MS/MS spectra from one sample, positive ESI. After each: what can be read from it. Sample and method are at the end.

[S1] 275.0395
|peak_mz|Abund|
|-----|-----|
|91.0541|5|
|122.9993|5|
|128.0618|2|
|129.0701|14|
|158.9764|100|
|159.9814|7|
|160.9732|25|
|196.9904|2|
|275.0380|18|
Best ion formula, uncertain: C16H13Cl2+. (p = 0.80). Retention time: 3.5 min.

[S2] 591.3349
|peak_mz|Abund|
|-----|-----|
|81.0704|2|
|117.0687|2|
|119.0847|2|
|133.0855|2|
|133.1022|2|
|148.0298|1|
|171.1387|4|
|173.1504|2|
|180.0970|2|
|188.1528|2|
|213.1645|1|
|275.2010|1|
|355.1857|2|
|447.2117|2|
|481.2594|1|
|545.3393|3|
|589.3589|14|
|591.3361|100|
Small ions: 171.1387 C10H19O2+, 133.1022 C10H13+, 81.0704 C6H9+. Formula: undetermined. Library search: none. Retention time: 3.6 min.

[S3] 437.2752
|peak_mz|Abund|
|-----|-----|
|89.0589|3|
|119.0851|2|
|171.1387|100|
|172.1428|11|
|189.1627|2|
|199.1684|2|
Best ion formula, uncertain: C21H41O9+. (p = 0.60). Retention time: 3.7 min.

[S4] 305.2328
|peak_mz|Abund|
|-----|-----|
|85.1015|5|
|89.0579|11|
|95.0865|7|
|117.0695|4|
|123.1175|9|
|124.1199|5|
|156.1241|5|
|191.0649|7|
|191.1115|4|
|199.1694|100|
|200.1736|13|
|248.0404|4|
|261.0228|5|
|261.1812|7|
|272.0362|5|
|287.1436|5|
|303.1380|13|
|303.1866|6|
Ion C16H33O5+, likely [M+H]+ of C16H32O5; structure open. (p = 0.82). Retention time: 4.0 min.
Chance of each structure for C16H32O5 [M+H]+: 2-[2-(2-hydroxyethoxy)ethoxy]ethyl decanoate, CCCCCCCCCC(=O)OCCOCCOCCO 0.43; 2-[2-[2-[2-[(E)-oct-1-enoxy]ethoxy]ethoxy]ethoxy]ethanol, CCCCCCC=COCCOCCOCCOCCO 0.04; other 0.53

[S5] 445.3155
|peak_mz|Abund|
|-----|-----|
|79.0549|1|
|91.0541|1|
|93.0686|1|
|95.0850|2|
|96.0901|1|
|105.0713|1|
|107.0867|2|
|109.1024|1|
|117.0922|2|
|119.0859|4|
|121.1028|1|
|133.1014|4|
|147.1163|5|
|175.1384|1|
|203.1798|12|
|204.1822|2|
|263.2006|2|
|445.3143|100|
[M+Na]+ of C22H46O7; a weak lead is CCCCCCCCCCOCCOCCOCCOCCOCCOCCO or something close to it. Class: Organooxygen compounds. Another ion of the same compound would help confirm this. (p = 0.55). Retention time: 4.0 min.

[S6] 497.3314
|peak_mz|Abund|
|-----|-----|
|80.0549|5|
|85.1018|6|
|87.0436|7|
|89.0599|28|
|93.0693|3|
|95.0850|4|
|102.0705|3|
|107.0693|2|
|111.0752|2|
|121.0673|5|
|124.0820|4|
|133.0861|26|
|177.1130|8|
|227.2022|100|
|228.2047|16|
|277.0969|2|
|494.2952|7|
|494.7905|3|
Small ions: 89.0599 C4H9O2+, 87.0436 C4H7O2+, 85.1018 C6H13+. Possible markers: 89.0599 (polyethylene glycol unit). Formula: undetermined. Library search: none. Retention time: 4.3 min.

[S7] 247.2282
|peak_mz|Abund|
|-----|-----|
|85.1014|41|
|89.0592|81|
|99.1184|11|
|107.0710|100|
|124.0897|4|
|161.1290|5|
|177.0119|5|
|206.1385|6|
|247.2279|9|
[M+H]+ of C14H30O3; a weak lead is 2-(2-decoxyethoxy)ethanol, CCCCCCCCCCOCCOCCO or something close to it. Class: Organooxygen compounds. (p = 0.61). Retention time: 4.3 min.
Chance of each structure for C14H30O3 [M+H]+: 2-(2-decoxyethoxy)ethanol, CCCCCCCCCCOCCOCCO 0.61; 2-[2-(8-methylnonoxy)ethoxy]ethanol, CC(C)CCCCCCCOCCOCCO 0.05; other 0.34

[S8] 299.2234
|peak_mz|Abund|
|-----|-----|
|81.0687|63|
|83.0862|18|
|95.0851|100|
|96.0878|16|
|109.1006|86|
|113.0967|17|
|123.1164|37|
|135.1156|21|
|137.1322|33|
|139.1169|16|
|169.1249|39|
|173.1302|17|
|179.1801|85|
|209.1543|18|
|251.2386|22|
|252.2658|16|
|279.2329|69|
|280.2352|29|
Best ion formula, uncertain: C17H31O4+. A better scan would help confirm this. Retention time: 4.9 min.

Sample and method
Source: Homo sapiens
Acquired on: maXis
Extract: 90% ethanol
Material: feces (swab extract)
Study: AMG 500 09202016
